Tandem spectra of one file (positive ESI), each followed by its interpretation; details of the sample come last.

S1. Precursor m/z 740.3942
[{55.055, 36} {56.050, 38} {70.066, 826} [C4H8N+] {72.081, 384} [C4H10N+] {74.060, 35} {84.045, 178} [C4H6NO+] {84.081, 197} [C5H10N+] {86.097, 999} [C5H12N+] {101.071, 126} [C4H9N2O+] {102.055, 127} [C4H8NO2+] {110.071, 235} [C5H8N3+] {116.071, 33} {120.081, 504} [C8H10N+] {129.102, 196} [C6H13N2O+] {130.066, 28} {136.076, 258} [C8H10NO+] {143.119, 41} [C7H15N2O+] {173.129, 49} [C8H17N2O2+] {183.115, 35} {187.144, 41} [C9H19N2O2+] {197.129, 49} [C10H17N2O2+] {201.124, 67} [C9H17N2O3+] {215.138, 47} {228.135, 35} {233.165, 45} [C14H21N2O+] {270.986, 34} {293.158, 40} {345.701, 37} {416.745, 31} {425.214, 59} {580.302, 37} {637.366, 51} {740.393, 384} [C35H55N7NaO9+ (precursor)]]
-> Ion formula probably C35H55N7NaO9+. Another ion of the same compound would help confirm this. Estimated probability 0.72. Elutes at 3.3 min.

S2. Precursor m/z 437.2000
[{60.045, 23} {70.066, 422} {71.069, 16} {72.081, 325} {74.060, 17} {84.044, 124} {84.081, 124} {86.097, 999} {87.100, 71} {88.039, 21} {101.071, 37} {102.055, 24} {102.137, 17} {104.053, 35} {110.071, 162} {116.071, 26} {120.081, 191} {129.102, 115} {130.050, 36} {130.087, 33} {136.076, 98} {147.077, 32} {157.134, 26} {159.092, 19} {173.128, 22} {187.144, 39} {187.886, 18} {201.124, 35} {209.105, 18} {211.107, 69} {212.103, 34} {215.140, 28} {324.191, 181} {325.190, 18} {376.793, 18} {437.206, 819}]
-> Small ions: 136.076 C8H10NO+, 129.102 C6H13N2O+, 120.081 C8H10N+, 110.071 C5H8N3+, 86.097 C5H12N+, 84.081 C5H10N+, 84.044 C4H6NO+, 72.081 C4H10N+, 70.066 C4H8N+. Commonly read as 120.081 (phenylalanine immonium), 110.071 (histidine immonium), 86.097 (leucine or isoleucine immonium), though other structures fit. Elutes at 3.3 min.

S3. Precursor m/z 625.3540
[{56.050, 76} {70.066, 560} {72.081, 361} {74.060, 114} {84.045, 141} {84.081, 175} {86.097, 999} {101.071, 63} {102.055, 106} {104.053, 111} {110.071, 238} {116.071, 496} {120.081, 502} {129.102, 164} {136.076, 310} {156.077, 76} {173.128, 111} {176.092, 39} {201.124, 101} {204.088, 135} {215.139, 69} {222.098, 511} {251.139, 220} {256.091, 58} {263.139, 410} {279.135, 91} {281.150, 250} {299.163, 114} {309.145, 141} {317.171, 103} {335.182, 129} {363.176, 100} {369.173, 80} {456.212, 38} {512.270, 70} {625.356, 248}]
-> Small ions: 136.076 C8H10NO+, 129.102 C6H13N2O+, 120.081 C8H10N+, 116.071 C5H10NO2+, 110.071 C5H8N3+, 102.055 C4H8NO2+, 101.071 C4H9N2O+, 86.097 C5H12N+, 84.081 C5H10N+, 84.045 C4H6NO+, 74.060 C3H8NO+, 72.081 C4H10N+, 70.066 C4H8N+, 56.050 C3H6N+. Commonly read as 136.076 (tyrosine immonium), 120.081 (phenylalanine immonium), 110.071 (histidine immonium), though other structures fit. Ranked ion formulas (unconfirmed): C28H53N2O13+, score 0.20. Elutes at 3.1 min.

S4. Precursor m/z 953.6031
[{51.011, 41} {70.066, 705} [C4H8N+] {72.081, 70} [C4H10N+] {86.097, 999} [C5H12N+] {102.055, 75} [C4H8NO2+] {129.102, 215} [C6H13N2O+] {147.113, 119} [C6H15N2O2+] {155.081, 466} [C7H11N2O2+] {199.181, 436} [C11H23N2O+] {221.205, 53} {227.176, 287} [C12H23N2O2+] {256.132, 77} [C12H14N7+] {284.124, 606} [C12H18N3O5+] {312.939, 56} {369.213, 69} {614.348, 80} [C22H48N9O11+] {628.699, 68} {717.820, 74} {848.819, 77} {861.777, 62}]
-> Likely formula C45H80N10O12 ([M+H]+, ion C45H81N10O12+). Estimated probability 0.87. Elutes at 3.2 min.

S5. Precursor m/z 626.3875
[{56.050, 32} {70.065, 738} [C4H8N+] {72.081, 438} [C4H10N+] {74.060, 85} [C3H8NO+] {84.045, 260} [C4H6NO+] {84.081, 157} [C5H10N+] {86.097, 999} [C5H12N+] {87.056, 56} [C3H7N2O+] {101.071, 72} [C4H9N2O+] {102.055, 142} [C4H8NO2+] {110.071, 160} [C5H8N3+] {120.081, 504} [C8H10N+] {129.102, 134} [C6H13N2O+] {130.050, 32} {130.087, 81} [C6H12NO2+] {136.076, 192} [C8H10NO+] {147.113, 70} [C6H15N2O2+] {155.082, 145} [C7H11N2O2+] {167.082, 71} [C8H11N2O2+] {173.129, 81} [C8H17N2O2+] {177.103, 118} [C10H13N2O+] {183.149, 33} {201.123, 87} [C9H17N2O3+] {205.098, 62} [C11H13N2O2+] {212.103, 459} [C9H14N3O3+] {215.140, 34} {228.135, 57} [C10H18N3O3+] {229.156, 33} {233.166, 59} [C14H21N2O+] {251.151, 37} {297.192, 292} {325.188, 192} [C15H25N4O4+] {381.190, 35} {410.277, 63} {438.273, 109} {551.358, 35}]
-> Tentatively CCC(C)C(NC(=O)CNC(=O)C(CC(C)C)NC(=O)C1CCCN1)C(=O)NC(C(=O)NCC(=O)NCC(=O)O)C(C)CC or a related isomer (C29H51N7O8, [M+H]+). Class: Polypeptides. Estimated probability 0.51. Elutes at 3.3 min.

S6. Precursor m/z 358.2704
[{70.066, 58} [C4H8N+] {72.081, 41} [C4H10N+] {84.081, 23} {86.097, 999} [C5H12N+] {87.100, 23} {110.072, 11} {120.081, 21} {132.102, 33} {199.181, 443} [C11H23N2O+] {227.176, 153} [C12H23N2O2+] {245.186, 52} [C12H25N2O3+]]
-> Likely formula C18H35N3O4 ([M+H]+, ion C18H36N3O4+). Estimated probability 0.99. Elutes at 3.2 min.
Chance of each structure for C18H35N3O4 [M+H]+: 0.15 Leu-leu-leu, CC(C)CC(N)C(=O)NC(CC(C)C)C(=O)NC(CC(C)C)C(=O)O; 0.04 Ile-Ile-Ile, CCC(C)C(N)C(=O)NC(C(=O)NC(C(=O)O)C(C)CC)C(C)CC; 0.81 none of these

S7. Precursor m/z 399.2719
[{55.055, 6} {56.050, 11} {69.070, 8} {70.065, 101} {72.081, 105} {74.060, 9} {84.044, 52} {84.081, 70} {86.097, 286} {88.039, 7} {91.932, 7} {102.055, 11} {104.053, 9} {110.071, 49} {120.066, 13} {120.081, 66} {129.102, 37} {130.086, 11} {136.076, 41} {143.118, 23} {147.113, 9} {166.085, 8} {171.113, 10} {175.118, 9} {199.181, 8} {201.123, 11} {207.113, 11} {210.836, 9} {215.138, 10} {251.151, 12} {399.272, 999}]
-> Small ions: 143.118 C7H15N2O+, 136.076 C8H10NO+, 129.102 C6H13N2O+, 120.081 C8H10N+, 110.071 C5H8N3+, 86.097 C5H12N+, 84.081 C5H10N+, 84.044 C4H6NO+, 72.081 C4H10N+, 70.065 C4H8N+. Commonly read as 120.081 (phenylalanine immonium), 110.071 (histidine immonium), 86.097 (leucine or isoleucine immonium), though other structures fit. Ranked ion formulas (unconfirmed): C18H35N6O4+, score 0.18. Elutes at 3.2 min.

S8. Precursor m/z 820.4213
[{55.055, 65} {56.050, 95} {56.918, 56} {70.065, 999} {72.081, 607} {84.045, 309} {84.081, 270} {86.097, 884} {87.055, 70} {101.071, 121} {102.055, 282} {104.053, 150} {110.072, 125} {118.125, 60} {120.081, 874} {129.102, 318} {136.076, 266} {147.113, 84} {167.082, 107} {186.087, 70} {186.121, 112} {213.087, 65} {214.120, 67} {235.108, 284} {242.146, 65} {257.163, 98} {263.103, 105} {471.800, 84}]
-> Small ions: 167.082 C8H11N2O2+, 147.113 C6H15N2O2+, 136.076 C8H10NO+, 129.102 C6H13N2O+, 120.081 C8H10N+, 110.072 C5H8N3+, 102.055 C4H8NO2+, 101.071 C4H9N2O+, 87.055 C3H7N2O+, 86.097 C5H12N+, 84.081 C5H10N+, 84.045 C4H6NO+, 72.081 C4H10N+, 70.065 C4H8N+, 56.050 C3H6N+, 55.055 C4H7+. Commonly read as 136.076 (tyrosine immonium), 120.081 (phenylalanine immonium), 86.097 (leucine or isoleucine immonium), though other structures fit. Elutes at 3.1 min.

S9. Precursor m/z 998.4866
[{56.050, 28} {70.065, 35} {72.081, 22} {74.061, 58} [C3H8NO+] {84.081, 143} [C5H10N+] {86.097, 338} [C5H12N+] {104.053, 113} [C4H10NS+] {129.102, 214} [C6H13N2O+] {130.086, 165} [C6H12NO2+] {136.076, 539} [C8H10NO+] {147.113, 198} [C6H15N2O2+] {169.134, 85} [C9H17N2O+] {171.077, 28} {183.113, 25} {189.087, 35} {197.129, 23} {199.071, 18} {201.123, 999} [C9H17N2O3+] {202.127, 29} {217.082, 138} [C8H13N2O5+] {217.138, 21} {229.119, 307} {249.160, 88} {251.103, 142} {260.144, 20} {269.186, 30} {278.154, 111} {279.098, 62} {284.159, 18} {312.156, 85} {319.167, 75} {330.167, 21} {347.159, 23} {391.240, 28} {445.193, 31} {775.676, 19}]
-> Ion formula probably C44H72N9O15S+. Class: Polypeptides. Estimated probability 0.85. Elutes at 3.3 min.

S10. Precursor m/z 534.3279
[{69.070, 31} {70.065, 446} [C4H8N+] {72.081, 280} [C4H10N+] {84.045, 63} [C4H6NO+] {84.081, 111} [C5H10N+] {86.097, 999} [C5H12N+] {87.100, 61} {102.055, 45} [C4H8NO2+] {110.072, 79} [C5H8N3+] {116.071, 125} [C5H10NO2+] {120.081, 205} [C8H10N+] {129.102, 181} [C6H13N2O+] {130.086, 67} [C6H12NO2+] {132.065, 61} [C5H10NO3+] {136.076, 315} [C8H10NO+] {143.118, 39} {147.112, 55} [C6H15N2O2+] {157.133, 50} [C8H17N2O+] {171.113, 31} {201.123, 61} [C9H17N2O3+] {207.113, 38} {211.105, 30} {229.119, 41} [C10H17N2O4+] {235.108, 32} {244.165, 40} {245.150, 85} [C11H21N2O4+] {249.160, 67} [C14H21N2O2+] {263.138, 100} {273.144, 45} {277.155, 31} {278.184, 35} {324.189, 122} {391.269, 72} [C19H36N4NaO3+] {421.243, 32} {437.274, 99} [C20H38N4NaO5+ loss of C5H7NO] {534.326, 480} [C25H45N5NaO6+ (precursor)]]
-> Likely formula C25H45N5O6 ([M+Na]+, ion C25H45N5NaO6+). Another ion of the same compound would help confirm this. Estimated probability 0.78. Elutes at 3.2 min.

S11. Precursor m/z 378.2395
[{55.055, 15} {70.065, 203} [C4H8N+] {71.069, 22} {72.081, 586} [C4H10N+] {73.084, 12} {74.060, 17} {84.044, 18} {84.081, 75} [C5H10N+] {84.941, 11} {86.097, 999} [C5H12N+] {87.100, 26} {104.052, 14} {110.071, 83} [C5H8N3+] {120.081, 422} [C8H10N+] {121.084, 29} {129.102, 24} {130.087, 17} {136.076, 19} {147.112, 17} {159.092, 26} {166.086, 51} [C9H12NO2+] {185.165, 579} [C10H21N2O+] {186.168, 17} {213.160, 176} [C11H21N2O2+] {219.150, 26} {228.027, 13} {233.165, 18} {257.963, 15} {279.171, 45} [C15H23N2O3+ loss of C5H9NO] {361.198, 26}]
-> Tentatively Val-Ile-Phe, CCC(C)C(NC(=O)C(N)C(C)C)C(=O)NC(Cc1ccccc1)C(=O)O or a related isomer (C20H31N3O4, [M+H]+). Class: Polypeptides. Estimated probability 0.52. Elutes at 3.1 min.
Chance of each structure for C20H31N3O4 [M+H]+: 0.19 Val-Leu-Phe, CC(C)CC(NC(=O)C(N)C(C)C)C(=O)NC(Cc1ccccc1)C(=O)O; 0.08 Val-Ile-Phe, CCC(C)C(NC(=O)C(N)C(C)C)C(=O)NC(Cc1ccccc1)C(=O)O; 0.73 none of these

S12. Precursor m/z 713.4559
[{70.065, 300} [C4H8N+] {72.081, 176} [C4H10N+] {84.045, 145} [C4H6NO+] {84.081, 55} [C5H10N+] {86.097, 999} [C5H12N+] {101.071, 152} [C4H9N2O+] {102.055, 63} [C4H8NO2+] {110.071, 76} [C5H8N3+] {120.081, 123} [C8H10N+] {129.066, 20} {129.102, 55} [C6H13N2O+] {130.050, 73} [C5H8NO3+] {130.087, 35} {131.118, 77} [C6H15N2O+] {136.076, 140} [C8H10NO+] {147.077, 210} [C5H11N2O3+] {155.118, 34} {159.092, 21} {169.098, 33} {173.092, 50} [C7H13N2O3+] {183.113, 70} [C9H15N2O2+] {183.150, 37} {185.165, 51} [C10H21N2O+] {199.181, 370} [C11H23N2O+] {200.140, 91} [C9H18N3O2+] {201.087, 21} {227.176, 345} [C12H23N2O2+] {228.135, 72} [C10H18N3O3+] {242.150, 221} [C11H20N3O3+] {246.145, 102} [C10H20N3O4+] {340.261, 51} [C18H34N3O3+] {341.219, 47} {355.236, 38} {454.305, 40} {468.321, 48} {567.388, 22}]
-> Ion formula probably C33H61N8O9+. Estimated probability 0.69. Elutes at 3.2 min.

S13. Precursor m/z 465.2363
[{56.050, 9} [C3H6N+] {60.045, 6} {70.065, 84} [C4H8N+] {72.081, 90} [C4H10N+] {74.060, 19} [C3H8NO+] {84.044, 22} [C4H6NO+] {84.081, 32} [C5H10N+] {86.097, 187} [C5H12N+] {87.100, 9} {102.055, 8} [C4H8NO2+] {110.071, 40} {120.081, 55} [C8H10N+] {129.102, 22} [C6H13N2O+] {136.076, 20} [C8H10NO+] {143.117, 6} {156.077, 8} {159.092, 20} [C10H11N2+] {173.129, 7} {201.125, 8} {207.113, 24} [C11H15N2O2+] {231.171, 6} {273.135, 8} {465.237, 999} [C25H34N2NaO5+ (precursor)]]
-> Ion formula probably C25H34N2NaO5+. Another ion of the same compound would help confirm this. Estimated probability 0.72. Elutes at 3.3 min.

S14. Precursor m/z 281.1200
[{70.065, 24} {70.966, 9} {71.069, 12} {72.081, 52} {86.097, 69} {92.925, 10} {107.049, 846} [C7H7O+] {108.053, 15} {120.081, 48} {121.084, 11} {133.065, 239} [C9H9O+] {133.857, 10} {136.076, 13} {145.065, 156} [C10H9O+] {159.081, 20} {161.060, 173} [C10H9O2+] {175.076, 17} {187.076, 300} [C12H11O2+ loss of C6H6O] {219.080, 15} {221.096, 18} {235.111, 42} [C17H15O+ loss of CH2O2] {237.091, 16} {239.107, 80} [C16H15O2+ loss of C2H2O] {245.096, 25} {263.076, 17} {263.107, 319} [C18H15O2+ loss of H2O] {264.111, 18} {279.335, 10} {281.117, 999} [C18H17O3+ (precursor)]]
-> Ion formula probably C18H17O3+. Estimated probability 0.80. Elutes at 3.3 min.

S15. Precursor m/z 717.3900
[{70.065, 879} [C4H8N+] {72.081, 390} [C4H10N+] {84.045, 290} [C4H6NO+] {84.081, 67} [C5H10N+] {86.097, 999} [C5H12N+] {87.055, 29} {87.100, 27} {101.071, 720} [C4H9N2O+] {102.055, 29} {110.071, 78} [C5H8N3+] {120.081, 263} [C8H10N+] {129.102, 108} [C6H13N2O+] {136.076, 205} [C8H10NO+] {143.118, 315} [C7H15N2O+] {155.082, 54} [C7H11N2O2+] {157.097, 96} [C7H13N2O2+] {167.082, 296} [C8H11N2O2+] {169.134, 249} [C9H17N2O+] {171.113, 237} [C8H15N2O2+] {173.129, 62} [C8H17N2O2+] {175.108, 56} [C7H15N2O3+] {185.092, 286} [C8H13N2O3+] {185.165, 60} [C10H21N2O+] {193.097, 61} [C10H13N2O2+] {197.129, 171} [C10H17N2O2+] {201.124, 70} [C9H17N2O3+] {219.152, 94} {245.129, 50} [C14H17N2O2+] {247.145, 49} [C14H19N2O2+] {272.160, 352} [C12H22N3O4+] {280.166, 208} [C14H22N3O3+] {298.176, 129} [C14H24N3O4+] {299.172, 285} {397.245, 64} {419.229, 83} {472.275, 116} [C16H38N7O9+]]
-> Likely formula C34H52N8O9 ([M+H]+, ion C34H53N8O9+). Estimated probability 0.74. Elutes at 3.3 min.

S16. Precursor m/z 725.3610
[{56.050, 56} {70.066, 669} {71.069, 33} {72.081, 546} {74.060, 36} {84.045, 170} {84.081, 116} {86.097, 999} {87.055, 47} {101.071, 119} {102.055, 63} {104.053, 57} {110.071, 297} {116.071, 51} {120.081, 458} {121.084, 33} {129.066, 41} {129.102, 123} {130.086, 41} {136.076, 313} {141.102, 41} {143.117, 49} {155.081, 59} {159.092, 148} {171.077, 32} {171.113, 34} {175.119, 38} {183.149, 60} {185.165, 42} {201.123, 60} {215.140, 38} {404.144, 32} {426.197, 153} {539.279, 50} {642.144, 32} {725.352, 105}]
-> Small ions: 159.092 C10H11N2+, 136.076 C8H10NO+, 129.102 C6H13N2O+, 120.081 C8H10N+, 116.071 C5H10NO2+, 110.071 C5H8N3+, 102.055 C4H8NO2+, 101.071 C4H9N2O+, 86.097 C5H12N+, 84.081 C5H10N+, 84.045 C4H6NO+, 72.081 C4H10N+, 70.066 C4H8N+, 56.050 C3H6N+. Commonly read as 136.076 (tyrosine immonium), 120.081 (phenylalanine immonium), 110.071 (histidine immonium), though other structures fit. Elutes at 3.3 min.

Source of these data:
Source: Mus musculus
MS platform: Q Exactive
Study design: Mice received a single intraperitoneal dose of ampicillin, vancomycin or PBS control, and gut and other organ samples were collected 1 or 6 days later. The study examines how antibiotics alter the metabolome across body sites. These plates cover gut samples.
Extract: methanol-water (1:1)
Method: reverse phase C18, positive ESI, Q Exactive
Data set: ABX 3D Mouse Plates 1-16
